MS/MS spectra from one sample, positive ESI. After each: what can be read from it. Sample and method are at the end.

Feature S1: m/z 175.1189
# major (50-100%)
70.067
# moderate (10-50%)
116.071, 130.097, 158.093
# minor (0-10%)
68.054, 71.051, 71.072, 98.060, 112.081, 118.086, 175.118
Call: Likely Arginine, NC(N)=NCCCC(N)C(=O)O (C6H14N4O2, [M+H]+). Much of the strong signal is not assigned to this ion. Retention time: 15 s.

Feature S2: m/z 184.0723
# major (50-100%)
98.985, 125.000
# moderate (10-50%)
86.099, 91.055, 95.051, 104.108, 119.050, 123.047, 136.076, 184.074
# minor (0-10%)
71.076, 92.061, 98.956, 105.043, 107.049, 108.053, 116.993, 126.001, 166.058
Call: Neutral losses: C3H9N to 125.000. Low-mass fragments fit 136.076 C8H10NO+, 104.108 C5H14NO+. Retention time: 18 s.

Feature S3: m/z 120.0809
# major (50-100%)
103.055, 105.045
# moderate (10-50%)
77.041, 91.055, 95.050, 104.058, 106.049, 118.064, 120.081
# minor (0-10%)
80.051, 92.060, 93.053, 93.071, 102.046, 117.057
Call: Ion formula C8H10N+; adduct and structure open. A better scan would help confirm this. Retention time: 29 s.

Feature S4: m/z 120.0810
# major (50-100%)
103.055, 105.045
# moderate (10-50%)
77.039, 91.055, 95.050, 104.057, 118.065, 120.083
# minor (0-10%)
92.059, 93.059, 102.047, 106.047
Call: Ion formula C8H10N+; adduct and structure open. A better scan would help confirm this. (p = 0.98). Retention time: 32 s.
Assigned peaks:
  103.055 C8H7+
  91.055 C7H7+
  77.039 C6H5+

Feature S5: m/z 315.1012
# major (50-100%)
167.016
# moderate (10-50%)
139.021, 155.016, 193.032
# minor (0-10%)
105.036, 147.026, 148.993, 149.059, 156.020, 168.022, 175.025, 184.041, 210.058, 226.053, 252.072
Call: Ion formula probably C13H19N2O5S+. (p = 0.60). Retention time: 39 s.
Structure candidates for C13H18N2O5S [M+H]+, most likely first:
  CC(=O)NCCc1cc(O)c(O)c(SCC(N)C(=O)O)c1 (in silico) 0.15
  none of these 0.85
Assigned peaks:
  210.058 C10H12NO2S+
  193.032 C10H9O2S+
  167.016 C8H7O2S+
  155.016 C7H7O2S+
  147.026 C9H7S+
  139.021 C7H7OS+

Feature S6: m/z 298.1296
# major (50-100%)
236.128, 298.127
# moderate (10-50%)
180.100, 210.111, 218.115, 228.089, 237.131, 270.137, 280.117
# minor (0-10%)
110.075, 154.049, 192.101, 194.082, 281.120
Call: Ion formula probably C14H20NO6+. A better scan would help confirm this. (p = 0.72). Retention time: 40 s.
Structure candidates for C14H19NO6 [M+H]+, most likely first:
  O=C(O)C(Cc1ccccc1)NCC1(O)OCC(O)C1O 0.18
  O=CC(NC(Cc1ccccc1)C(=O)O)C(O)C(O)CO (in silico) 0.03
  none of these 0.79
Assigned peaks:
  298.127 precursor
  236.128 C13H18NO3+
  194.082 C10H12NO3+

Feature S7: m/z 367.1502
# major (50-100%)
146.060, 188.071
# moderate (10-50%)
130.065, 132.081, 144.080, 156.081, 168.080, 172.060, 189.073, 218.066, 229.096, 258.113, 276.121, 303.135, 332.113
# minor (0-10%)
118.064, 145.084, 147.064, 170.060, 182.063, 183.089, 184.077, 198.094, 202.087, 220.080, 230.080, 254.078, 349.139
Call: Likely 1-beta-D-Glucopyranosyl-L-tryptophan, NC(Cc1cn(C2OC(CO)C(O)C(O)C2O)c2ccccc12)C(=O)O (C17H22N2O7, [M+H]+). (p = 0.71). Retention time: 48 s.
Structure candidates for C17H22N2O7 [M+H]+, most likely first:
  1-beta-D-Glucopyranosyl-L-tryptophan, NC(Cc1cn(C2OC(CO)C(O)C(O)C2O)c2ccccc12)C(=O)O 0.71
  Tryptophan 2-C-mannoside, NC(Cc1c(C2OC(CO)C(O)C(O)C2O)[nH]c2ccccc12)C(=O)O 0.09
  none of these 0.20
Assigned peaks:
  349.139 C17H21N2O6+
  332.113 C17H18NO6+
  303.135 C16H19N2O4+
  258.113 C15H16NO3+
  218.066 C8H12NO6+
  202.087 C12H12NO2+
  188.071 C11H10NO2+
  184.077 C12H10NO+
  172.060 C7H10NO4+
  170.060 C11H8NO+
  168.080 C12H10N+
  156.081 C11H10N+
  146.060 C9H8NO+
  144.080 C10H10N+
  132.081 C9H10N+
  130.065 C9H8N+ indolylmethyl (quinolinium)

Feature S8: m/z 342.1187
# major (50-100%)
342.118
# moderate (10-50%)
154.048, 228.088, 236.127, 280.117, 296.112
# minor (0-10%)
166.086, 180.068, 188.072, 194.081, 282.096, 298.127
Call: Ion formula probably C15H20NO8+. A better scan would help confirm this. Retention time: 57 s.

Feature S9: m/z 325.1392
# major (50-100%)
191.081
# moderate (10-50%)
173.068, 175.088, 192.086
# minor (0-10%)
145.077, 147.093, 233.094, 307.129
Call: Likely Quinoxalinedione + 2Methyl +, Cc1cc2[nH]c(=O)c(=O)n(CC(O)C(O)C(O)CO)c2cc1C (C15H20N2O6, [M+H]+). Likely class: Diazanaphthalenes. (p = 0.79). Retention time: 194 s.
Structure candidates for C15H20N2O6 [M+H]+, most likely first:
  Quinoxalinedione + 2Methyl +, Cc1cc2[nH]c(=O)c(=O)n(CC(O)C(O)C(O)CO)c2cc1C 0.79
  Cc1cc2[nH]c(=O)c(=O)[nH]c2c(CC(O)C(O)C(O)CO)c1C 0.05
  none of these 0.16
Assigned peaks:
  307.129 C15H19N2O5+
  191.081 C10H11N2O2+ (*n1c(=O)c(=O)[nH]c2cc(C)c(C)cc21)
  175.088 C10H11N2O+

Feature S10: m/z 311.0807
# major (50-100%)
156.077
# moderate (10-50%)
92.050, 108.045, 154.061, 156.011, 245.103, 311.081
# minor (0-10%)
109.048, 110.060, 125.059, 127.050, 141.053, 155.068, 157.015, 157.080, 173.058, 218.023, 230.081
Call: Likely Sulfadimethoxine, COc1cc(NS(=O)(=O)c2ccc(N)cc2)nc(OC)n1 (C12H14N4O4S, [M+H]+). (p = 0.79). Retention time: 261 s.
Structure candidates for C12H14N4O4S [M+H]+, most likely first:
  Sulfadimethoxine, COc1cc(NS(=O)(=O)c2ccc(N)cc2)nc(OC)n1 0.79
  sulphamoprine, COc1cc(OC)nc(NS(=O)(=O)c2ccc(N)cc2)n1 0.09
  Sulfadoxine, COc1ncnc(NS(=O)(=O)c2ccc(N)cc2)c1OC 0.05
  none of these 0.07
Assigned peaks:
  311.081 precursor
  245.103 C12H13N4O2+
  218.023 C6H8N3O4S+ (*S(=O)(=O)Nc1cc(OC)nc(OC)n1)
  156.077 C6H10N3O2+ (*Nc1cc(OC)nc(OC)n1)
  156.011 C6H6NO2S+ (*S(=O)(=O)c1ccc(N)cc1)
  154.061 C6H8N3O2+ (*Nc1cc(OC)nc(OC)n1)
  127.050 C5H7N2O2+
  108.045 C6H6NO+
  92.050 C6H6N+ (*c1ccc(N)cc1)

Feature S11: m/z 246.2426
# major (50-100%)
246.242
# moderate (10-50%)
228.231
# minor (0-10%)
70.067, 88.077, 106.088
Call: Ion formula C14H32NO2+; adduct and structure open. A better scan would help confirm this. Retention time: 302 s.

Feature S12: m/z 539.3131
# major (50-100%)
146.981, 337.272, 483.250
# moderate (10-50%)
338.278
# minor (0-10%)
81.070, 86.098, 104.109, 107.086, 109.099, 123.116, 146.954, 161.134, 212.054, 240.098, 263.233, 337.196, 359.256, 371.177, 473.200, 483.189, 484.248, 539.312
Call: Ion formula probably C29H48O7P+. Another ion of the same compound would help confirm this. Retention time: 403 s.

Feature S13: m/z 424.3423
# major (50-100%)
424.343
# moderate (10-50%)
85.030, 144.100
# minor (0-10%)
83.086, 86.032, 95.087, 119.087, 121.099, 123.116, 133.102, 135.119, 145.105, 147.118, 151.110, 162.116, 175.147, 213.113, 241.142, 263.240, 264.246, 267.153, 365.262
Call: Ion formula C25H46NO4+; adduct and structure open. A better scan would help confirm this. Retention time: 429 s.

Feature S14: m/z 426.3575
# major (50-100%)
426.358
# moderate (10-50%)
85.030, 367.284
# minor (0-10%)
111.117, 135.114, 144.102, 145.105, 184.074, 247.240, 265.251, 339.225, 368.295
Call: Ion formula C25H48NO4+; adduct and structure open. A better scan would help confirm this. Retention time: 453 s.

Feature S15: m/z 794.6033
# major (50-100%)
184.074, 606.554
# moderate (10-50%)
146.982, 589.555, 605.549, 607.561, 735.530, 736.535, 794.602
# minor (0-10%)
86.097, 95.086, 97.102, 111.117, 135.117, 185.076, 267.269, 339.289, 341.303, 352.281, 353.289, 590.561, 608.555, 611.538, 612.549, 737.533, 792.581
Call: Neutral losses: C3H9N to 735.530. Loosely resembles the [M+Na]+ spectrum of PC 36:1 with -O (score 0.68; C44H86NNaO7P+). Retention time: 535 s.

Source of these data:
Source given for the study: food metagenome
Acquired on: maXis
Method: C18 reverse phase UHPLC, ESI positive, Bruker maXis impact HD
Material: Worm
Extract: ethanol-water (19:1)
Setting: solid material, frozen
Title: GFOP - Food - Beverage - Data set 1
Accession: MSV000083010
